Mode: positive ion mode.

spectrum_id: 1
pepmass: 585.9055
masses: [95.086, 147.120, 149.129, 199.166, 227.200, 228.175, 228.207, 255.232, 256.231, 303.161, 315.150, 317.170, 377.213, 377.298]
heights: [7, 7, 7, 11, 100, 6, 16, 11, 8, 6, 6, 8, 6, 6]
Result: Fragments with one fitting formula: 95.086 C7H11+. No formula scored well. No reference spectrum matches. tR 8.5 min.

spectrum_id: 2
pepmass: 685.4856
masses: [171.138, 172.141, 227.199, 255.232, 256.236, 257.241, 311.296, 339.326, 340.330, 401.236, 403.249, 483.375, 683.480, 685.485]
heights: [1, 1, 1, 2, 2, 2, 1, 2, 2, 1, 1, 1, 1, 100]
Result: The ion is C36H70NaO10+. Another ion of the same compound would help confirm this. tR 8.5 min.

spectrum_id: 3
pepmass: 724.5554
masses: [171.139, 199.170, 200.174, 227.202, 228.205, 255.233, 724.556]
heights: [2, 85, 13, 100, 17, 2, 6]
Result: Likely CCCCCCCCCCCC(=O)OCCOCCOCCOCCOCCOCCOCCOCCOC(=O)CCCCCCCCC or a close isomer (C38H74O11, [M+NH4]+). Confidence 0.72. tR 8.5 min.
Assigned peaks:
  m/z 199.170 C12H23O2+
  m/z 227.202 C14H27O2+
  m/z 724.556 C38H78NO11+ precursor
Ranked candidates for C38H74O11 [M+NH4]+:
  CCCCCCCCCCCC(=O)OCCOCCOCCOCCOCCOCCOCCOCCOC(=O)CCCCCCCCC (72%)
  other (28%)

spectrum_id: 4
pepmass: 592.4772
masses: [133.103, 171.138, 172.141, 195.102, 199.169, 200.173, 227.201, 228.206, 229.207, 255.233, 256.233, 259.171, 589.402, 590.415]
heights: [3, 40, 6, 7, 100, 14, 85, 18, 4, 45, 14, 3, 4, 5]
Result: Likely formula C32H62O8 ([M+NH4]+, ion C32H66NO8+). A better scan would help confirm this. Confidence 0.87. tR 8.6 min.
Assigned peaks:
  m/z 171.138 C10H19O2+
  m/z 195.102 C11H15O3+
  m/z 199.169 C12H23O2+
  m/z 227.201 C14H27O2+
  m/z 255.233 C16H31O2+
Ranked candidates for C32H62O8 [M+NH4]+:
  CCCCCCCCCCCCCC(=O)OCCOCCOCCOCCOCCOC(=O)CCCCCCC (in silico) (16%)
  CCCCCCCCCCCC(=O)OCCOCCOCCOCCOCCOC(=O)CCCCCCCCC (3%)
  other (81%)

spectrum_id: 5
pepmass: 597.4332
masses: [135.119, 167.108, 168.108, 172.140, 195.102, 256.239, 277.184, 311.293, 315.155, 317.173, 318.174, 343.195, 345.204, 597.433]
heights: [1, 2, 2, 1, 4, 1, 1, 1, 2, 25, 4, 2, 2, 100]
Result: Likely formula C32H62O8 ([M+Na]+, ion C32H62NaO8+). Another ion of the same compound would help confirm this. Confidence 0.85. tR 8.6 min.
Assigned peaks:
  m/z 195.102 C11H15O3+
  m/z 311.293 C20H39O2+
  m/z 597.433 C32H62NaO8+ precursor

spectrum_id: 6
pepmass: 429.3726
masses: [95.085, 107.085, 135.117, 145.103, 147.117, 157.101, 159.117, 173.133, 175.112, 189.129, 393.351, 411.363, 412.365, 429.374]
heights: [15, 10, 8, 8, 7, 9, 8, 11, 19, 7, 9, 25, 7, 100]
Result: Likely formula C29H48O2 ([M+H]+, ion C29H49O2+). Likely class: Steroids and steroid derivatives. Confidence 0.89. tR 8.5 min.
Assigned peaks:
  m/z 95.085 C7H11+
  m/z 135.117 C10H15+
  m/z 147.117 C11H15+
  m/z 157.101 C12H13+
  m/z 159.117 C12H15+
  m/z 173.133 C13H17+
  m/z 175.112 C12H15O+
  m/z 393.351 C29H45+
  m/z 411.363 C29H47O+
  m/z 429.374 C29H49O2+ precursor
Ranked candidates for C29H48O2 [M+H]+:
  CCC(CCC(C)C1CCC2C3C(=O)C=C4CC(O)CCC4(C)C3CCC12C)C(C)C (18%)
  CCC(CCC(C)C1CCC2C3C(C=O)=C4CC(O)CCC4(C)C3CCC12C)C(C)C (6%)
  other (76%)

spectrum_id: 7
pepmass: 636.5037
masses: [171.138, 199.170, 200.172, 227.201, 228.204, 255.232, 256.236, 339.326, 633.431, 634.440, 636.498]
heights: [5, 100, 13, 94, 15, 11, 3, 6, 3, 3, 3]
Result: Likely CCCCCCCCCCCC(=O)OCCOCCOCCOCCOCCOCCOC(=O)CCCCCCCCC or a close isomer (C34H66O9, [M+NH4]+). Confidence 0.73. tR 8.6 min.
Assigned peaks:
  m/z 171.138 C10H19O2+
  m/z 199.170 C12H23O2+
  m/z 227.201 C14H27O2+
  m/z 255.232 C16H31O2+
  m/z 339.326 C22H43O2+
  m/z 636.498 C34H70NO9+ precursor
Ranked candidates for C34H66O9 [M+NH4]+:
  CCCCCCCCCCCC(=O)OCCOCCOCCOCCOCCOCCOC(=O)CCCCCCCCC (73%)
  other (27%)

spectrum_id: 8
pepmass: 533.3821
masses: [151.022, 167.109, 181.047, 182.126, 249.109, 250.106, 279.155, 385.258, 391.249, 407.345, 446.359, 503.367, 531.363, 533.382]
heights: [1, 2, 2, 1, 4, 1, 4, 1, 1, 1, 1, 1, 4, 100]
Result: Best ion formula, uncertain: C30H54NaO6+. Another ion of the same compound would help confirm this. tR 8.4 min.

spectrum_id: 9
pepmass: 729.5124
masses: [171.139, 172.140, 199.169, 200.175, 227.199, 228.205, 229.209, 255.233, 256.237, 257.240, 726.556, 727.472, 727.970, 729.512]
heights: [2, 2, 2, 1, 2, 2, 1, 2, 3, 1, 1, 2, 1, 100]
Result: Best ion formula, uncertain: C38H74NaO11+. Another ion of the same compound would help confirm this. tR 8.5 min.

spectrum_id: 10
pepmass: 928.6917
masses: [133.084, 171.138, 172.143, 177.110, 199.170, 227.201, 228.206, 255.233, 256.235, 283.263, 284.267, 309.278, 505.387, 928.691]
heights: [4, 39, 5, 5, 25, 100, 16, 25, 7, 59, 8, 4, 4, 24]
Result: Likely formula C48H94O15 ([M+NH4]+, ion C48H98NO15+). Likely class: Glycerolipids. A better scan would help confirm this. Confidence 0.89. tR 8.7 min.
Assigned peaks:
  m/z 171.138 C10H19O2+
  m/z 199.170 C12H23O2+
  m/z 227.201 C14H27O2+
  m/z 255.233 C16H31O2+
  m/z 283.263 C18H35O2+
  m/z 309.278 C20H37O2+
  m/z 505.387 C31H53O5+
  m/z 928.691 C48H98NO15+ precursor
Ranked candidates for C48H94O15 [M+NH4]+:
  CCCCCCCCCCCC(=O)OCCOCCOCCOCCOCCOCCOCCOCCOCCOCCOCCOCCOC(=O)CCCCCCCCCCC (43%)
  CCCCCCCCCCCCCC(=O)OCCOCCOCCOCCOCCOCCOCCOCCOCCOCCOCCOCCOC(=O)CCCCCCCCC (in silico) (4%)
  other (53%)

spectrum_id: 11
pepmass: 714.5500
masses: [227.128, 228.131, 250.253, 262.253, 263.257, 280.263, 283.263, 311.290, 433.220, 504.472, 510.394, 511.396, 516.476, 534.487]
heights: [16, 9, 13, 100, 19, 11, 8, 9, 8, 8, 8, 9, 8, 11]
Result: Tentatively the lipid HexCer 34:2;O3 (C40H75NO9, [M+H]+). Confidence 0.58. tR 8.5 min.
Assigned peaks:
  m/z 227.128 C12H19O4+
  m/z 250.253 C17H32N+
  m/z 262.253 C18H32N+
  m/z 280.263 C18H34NO+
  m/z 283.263 C18H35O2+
  m/z 511.396 C30H55O6+
  m/z 516.476 C34H62NO2+
  m/z 534.487 C34H64NO3+

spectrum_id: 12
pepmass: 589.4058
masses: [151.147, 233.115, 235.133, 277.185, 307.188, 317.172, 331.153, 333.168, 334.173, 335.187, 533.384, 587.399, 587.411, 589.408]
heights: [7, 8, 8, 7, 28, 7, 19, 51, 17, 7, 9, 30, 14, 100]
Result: Best ion formula, uncertain: C35H57O7+. A better scan would help confirm this. tR 8.4 min.

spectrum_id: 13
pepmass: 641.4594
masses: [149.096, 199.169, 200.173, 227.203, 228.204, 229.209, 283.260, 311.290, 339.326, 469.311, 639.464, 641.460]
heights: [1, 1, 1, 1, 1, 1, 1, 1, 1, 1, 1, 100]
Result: The ion is C34H66NaO9+. Another ion of the same compound would help confirm this. tR 8.6 min.

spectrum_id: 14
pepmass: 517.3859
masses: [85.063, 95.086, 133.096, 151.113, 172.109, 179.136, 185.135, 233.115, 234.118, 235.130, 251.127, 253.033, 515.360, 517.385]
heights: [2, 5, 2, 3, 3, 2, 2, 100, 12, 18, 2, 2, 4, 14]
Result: Likely formula C30H54O5 ([M+Na]+, ion C30H54NaO5+). Confidence 0.85. tR 8.7 min.
Assigned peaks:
  m/z 95.086 C7H11+
  m/z 233.115 C12H18NaO3+
  m/z 235.130 C12H20NaO3+
  m/z 517.385 C30H54NaO5+ precursor

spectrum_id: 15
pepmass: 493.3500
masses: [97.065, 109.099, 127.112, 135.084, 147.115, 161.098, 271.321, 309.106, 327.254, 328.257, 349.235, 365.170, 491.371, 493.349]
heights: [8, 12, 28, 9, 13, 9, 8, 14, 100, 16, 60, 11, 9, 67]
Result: Best ion formula, uncertain: C27H50NaO6+. tR 8.8 min.
Assigned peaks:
  m/z 97.065 C6H9O+
  m/z 127.112 C8H15O+
  m/z 327.254 C19H35O4+
  m/z 349.235 C19H34NaO4+
  m/z 493.349 C27H50NaO6+ precursor

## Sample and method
Sample origin: Homo sapiens
MS platform: maXis
Material: face skin swab
Time: lab visit
Extract: methanol 100%
Side: Right
Clinical group: transplant recipients, chronic illness
Method: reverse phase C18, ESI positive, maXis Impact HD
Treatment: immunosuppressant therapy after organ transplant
Title: ImmunosuppressantStudy Skin mzXML PUBLIC
Accession: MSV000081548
